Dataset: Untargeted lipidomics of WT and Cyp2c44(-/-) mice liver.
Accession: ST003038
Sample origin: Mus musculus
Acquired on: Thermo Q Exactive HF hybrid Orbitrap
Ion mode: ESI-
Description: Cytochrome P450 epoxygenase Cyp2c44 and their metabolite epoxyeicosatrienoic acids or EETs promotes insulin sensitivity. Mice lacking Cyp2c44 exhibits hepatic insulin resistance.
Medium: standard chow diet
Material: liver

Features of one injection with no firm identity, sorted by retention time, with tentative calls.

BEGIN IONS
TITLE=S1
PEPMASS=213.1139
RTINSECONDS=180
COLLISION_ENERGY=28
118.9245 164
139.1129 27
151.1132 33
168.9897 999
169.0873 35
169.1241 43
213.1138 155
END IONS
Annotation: Best ion formula, uncertain: C11H17O4-. Another ion of the same compound would help confirm this. Some main peaks are unassigned, so the spectrum may be mixed. The spectrum may be mixed.

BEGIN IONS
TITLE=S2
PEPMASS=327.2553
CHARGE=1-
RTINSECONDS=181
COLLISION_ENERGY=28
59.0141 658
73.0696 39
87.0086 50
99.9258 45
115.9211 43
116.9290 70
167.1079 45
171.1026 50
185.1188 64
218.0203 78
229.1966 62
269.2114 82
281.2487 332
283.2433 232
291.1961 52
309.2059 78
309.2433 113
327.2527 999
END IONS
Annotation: Best ion formula, uncertain: C19H35O4-. Confidence 0.77. The spectrum may be mixed.
Peak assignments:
- m/z 59.0141 C2H3O2-
- m/z 87.0086 C3H3O3-
- m/z 167.1079 C10H15O2- (loss of C9H20O2)
- m/z 171.1026 C9H15O3- (loss of C10H20O)
- m/z 185.1188 C10H17O3- (loss of C9H18O)
- m/z 229.1966 C17H25- (loss of C2H10O4)
- m/z 281.2487 C18H33O2- (loss of CH2O2)
- m/z 309.2433 C19H33O3- (loss of H2O)
- m/z 327.2527 C19H35O4- (precursor)

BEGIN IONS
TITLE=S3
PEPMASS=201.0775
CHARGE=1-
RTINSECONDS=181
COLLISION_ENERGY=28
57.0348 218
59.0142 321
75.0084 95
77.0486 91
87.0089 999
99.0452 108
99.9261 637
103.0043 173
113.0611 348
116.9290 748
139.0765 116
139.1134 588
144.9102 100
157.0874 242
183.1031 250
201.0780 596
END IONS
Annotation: Best ion formula, uncertain: C9H13O5-. The call may need more than this one scan. Confidence 0.58. The spectrum may be mixed.
Peak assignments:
- m/z 57.0348 C3H5O- (loss of C6H8O4)
- m/z 59.0142 C2H3O2- (loss of C7H10O3)
- m/z 75.0084 C2H3O3- (loss of C7H10O2)
- m/z 87.0089 C3H3O3- (loss of C6H10O2)
- m/z 99.0452 C5H7O2- (loss of C4H6O3)
- m/z 103.0043 C3H3O4- (loss of C6H10O)
- m/z 113.0611 C6H9O2- (loss of C3H4O3)
- m/z 139.0765 C8H11O2- (loss of CH2O3)
- m/z 157.0874 C8H13O3- (loss of CO2)
- m/z 201.0780 C9H13O5- (precursor)

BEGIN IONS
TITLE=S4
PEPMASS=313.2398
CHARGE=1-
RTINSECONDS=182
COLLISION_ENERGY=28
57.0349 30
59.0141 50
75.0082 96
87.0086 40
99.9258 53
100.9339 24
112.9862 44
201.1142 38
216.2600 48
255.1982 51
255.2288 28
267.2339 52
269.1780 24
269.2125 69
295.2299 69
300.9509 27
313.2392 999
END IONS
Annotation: Best ion formula, uncertain: C18H33O4-. Confidence 0.79.
Peak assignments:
- m/z 57.0349 C3H5O-
- m/z 59.0141 C2H3O2-
- m/z 75.0082 C2H3O3-
- m/z 87.0086 C3H3O3-
- m/z 201.1142 C10H17O4- (loss of C8H16)
- m/z 267.2339 C17H31O2- (loss of CH2O2)
- m/z 269.2125 C16H29O3- (loss of C2H4O)
- m/z 313.2392 C18H33O4- (precursor)

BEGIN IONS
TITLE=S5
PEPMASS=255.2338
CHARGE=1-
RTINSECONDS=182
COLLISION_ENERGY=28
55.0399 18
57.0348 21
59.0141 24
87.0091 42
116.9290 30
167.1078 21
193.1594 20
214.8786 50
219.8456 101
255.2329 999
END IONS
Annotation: Best ion formula, uncertain: C16H31O2-. This scan alone may not settle the call. The spectrum may be mixed.

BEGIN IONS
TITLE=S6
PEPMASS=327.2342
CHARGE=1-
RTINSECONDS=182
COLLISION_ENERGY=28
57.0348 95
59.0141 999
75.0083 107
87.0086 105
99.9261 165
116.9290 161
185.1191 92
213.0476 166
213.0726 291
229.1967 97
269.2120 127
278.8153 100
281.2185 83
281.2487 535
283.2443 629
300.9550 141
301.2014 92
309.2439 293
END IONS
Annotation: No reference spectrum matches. No formula scored well. Mass differences fit CO2 to 283.2443. Low-mass fragments fit 87.0086 C3H3O3-, 75.0083 C2H3O3-, 59.0141 C2H3O2-, 57.0348 C3H5O-. The spectrum may be mixed.

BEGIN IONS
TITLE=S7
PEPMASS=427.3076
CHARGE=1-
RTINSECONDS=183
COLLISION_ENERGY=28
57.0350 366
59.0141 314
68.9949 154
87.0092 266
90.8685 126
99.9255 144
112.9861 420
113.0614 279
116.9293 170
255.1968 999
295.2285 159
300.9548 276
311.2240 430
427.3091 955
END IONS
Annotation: Ion C24H43O6-, likely [M-H]- of C24H44O6; structure open. Confidence 0.74. The spectrum may be mixed.
Chance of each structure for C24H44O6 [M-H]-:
- 0.09 CCCCCC1OC(=O)C(C)C(O)C(C)C(O)C(C)CC(C)C(=O)C(C)C(O)C1C
- 0.06 CCC1OC(=O)C(C)C(O)C(C)C(O)C(C)CC(C)CC(C)C(=O)C(C)C(O)C1C
- 0.85 other
Peak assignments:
- m/z 57.0350 C3H5O-
- m/z 59.0141 C2H3O2-
- m/z 87.0092 C3H3O3-
- m/z 113.0614 C6H9O2-
- m/z 255.1968 C15H27O3- (loss of C9H16O3)
- m/z 295.2285 C18H31O3- (loss of C6H12O3)
- m/z 311.2240 C18H31O4- (loss of C6H12O2)
- m/z 427.3091 C24H43O6- (precursor)

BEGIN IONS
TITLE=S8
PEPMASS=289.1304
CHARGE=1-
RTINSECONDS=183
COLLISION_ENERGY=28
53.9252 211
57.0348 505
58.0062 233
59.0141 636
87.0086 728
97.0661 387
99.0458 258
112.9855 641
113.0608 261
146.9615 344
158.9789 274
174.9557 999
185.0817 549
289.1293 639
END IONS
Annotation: Probably not a sample metabolite as such: magnesium adduct ion, MgC12H24NO3Cl-. Confidence 0.54. The spectrum may be mixed.

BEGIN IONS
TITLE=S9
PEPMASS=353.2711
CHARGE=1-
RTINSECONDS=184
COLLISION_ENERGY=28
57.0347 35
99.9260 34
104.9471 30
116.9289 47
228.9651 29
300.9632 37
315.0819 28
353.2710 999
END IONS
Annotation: Best ion formula, uncertain: C21H37O4-. This scan alone may not settle the call. The spectrum may be mixed.

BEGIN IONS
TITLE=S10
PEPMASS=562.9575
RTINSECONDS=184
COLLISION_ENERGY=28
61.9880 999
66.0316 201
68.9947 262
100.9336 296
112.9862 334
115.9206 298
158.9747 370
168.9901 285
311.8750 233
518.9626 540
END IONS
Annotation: Reads as inorganic or metal-containing ion. Confidence 0.80.

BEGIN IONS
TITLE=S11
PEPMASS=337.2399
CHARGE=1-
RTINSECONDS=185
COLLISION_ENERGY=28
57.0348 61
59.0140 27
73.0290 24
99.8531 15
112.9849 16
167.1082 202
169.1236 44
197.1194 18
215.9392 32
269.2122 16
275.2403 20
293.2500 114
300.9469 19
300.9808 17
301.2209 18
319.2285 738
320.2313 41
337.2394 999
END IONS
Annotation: Ion C20H33O4-, likely [M-H]- of C20H34O4; structure open. This scan alone may not settle the call. Confidence 0.92.
Peak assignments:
- m/z 57.0348 C3H5O-
- m/z 167.1082 C10H15O2- (loss of C10H18O2)
- m/z 169.1236 C10H17O2- (loss of C10H16O2)
- m/z 293.2500 C19H33O2- (loss of CO2)
- m/z 319.2285 C20H31O3- (loss of H2O)
- m/z 337.2394 C20H33O4- (precursor)

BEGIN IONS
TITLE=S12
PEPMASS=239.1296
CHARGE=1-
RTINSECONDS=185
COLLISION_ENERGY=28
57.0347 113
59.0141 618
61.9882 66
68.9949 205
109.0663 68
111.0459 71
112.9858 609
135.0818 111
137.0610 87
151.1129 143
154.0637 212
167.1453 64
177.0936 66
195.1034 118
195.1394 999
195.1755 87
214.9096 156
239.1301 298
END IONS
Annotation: Best ion formula, uncertain: C13H19O4-. Confidence 0.75. The spectrum may be mixed.
Peak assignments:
- m/z 57.0347 C3H5O- (loss of C10H14O3)
- m/z 59.0141 C2H3O2- (loss of C11H16O2)
- m/z 109.0663 C7H9O- (loss of C6H10O3)
- m/z 111.0459 C6H7O2- (loss of C7H12O2)
- m/z 135.0818 C9H11O- (loss of C4H8O3)
- m/z 137.0610 C8H9O2- (loss of C5H10O2)
- m/z 151.1129 C10H15O- (loss of C3H4O3)
- m/z 154.0637 C8H10O3-•
- m/z 167.1453 C11H19O- (loss of C2O3)
- m/z 195.1034 C11H15O3- (loss of C2H4O)
- m/z 195.1394 C12H19O2- (loss of CO2)
- m/z 239.1301 C13H19O4- (precursor)

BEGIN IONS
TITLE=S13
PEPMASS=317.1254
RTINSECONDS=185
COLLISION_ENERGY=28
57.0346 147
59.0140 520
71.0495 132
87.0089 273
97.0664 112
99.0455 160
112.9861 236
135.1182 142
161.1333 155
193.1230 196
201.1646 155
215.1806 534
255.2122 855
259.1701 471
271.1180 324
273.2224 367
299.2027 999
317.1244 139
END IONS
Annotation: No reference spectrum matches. No formula scored well. Low-mass fragments fit 161.1333 C12H17-, 99.0455 C5H7O2-, 97.0664 C6H9O-, 87.0089 C3H3O3-, 59.0140 C2H3O2-, 57.0346 C3H5O-. The spectrum may be mixed.

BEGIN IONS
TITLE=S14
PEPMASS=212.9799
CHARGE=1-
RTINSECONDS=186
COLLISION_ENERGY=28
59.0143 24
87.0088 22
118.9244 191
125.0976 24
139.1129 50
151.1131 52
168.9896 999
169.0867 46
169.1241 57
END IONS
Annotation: Likely PFBA, O=C(O)C(F)(F)C(F)(F)C(F)(F)F or a close isomer (C4HF7O2, [M-H]-). Likely class: Alkyl halides. Confidence 0.83.
Chance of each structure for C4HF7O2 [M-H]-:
- 0.48 PFBA, O=C(O)C(F)(F)C(F)(F)C(F)(F)F
- 0.52 other
Peak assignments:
- m/z 168.9896 C3F7- (loss of CO2)

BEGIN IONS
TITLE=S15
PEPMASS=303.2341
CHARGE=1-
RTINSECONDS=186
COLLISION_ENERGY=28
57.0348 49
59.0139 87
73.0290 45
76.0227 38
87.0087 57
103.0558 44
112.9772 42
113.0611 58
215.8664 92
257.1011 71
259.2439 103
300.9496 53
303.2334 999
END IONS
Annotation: The ion is C20H31O2-. This scan alone may not settle the call. Confidence 0.91. The spectrum may be mixed.
Peak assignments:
- m/z 57.0348 C3H5O-
- m/z 59.0139 C2H3O2-
- m/z 73.0290 C3H5O2-
- m/z 103.0558 C8H7-
- m/z 113.0611 C6H9O2- (loss of C14H22)
- m/z 259.2439 C19H31- (loss of CO2)
- m/z 303.2334 C20H31O2- (precursor)
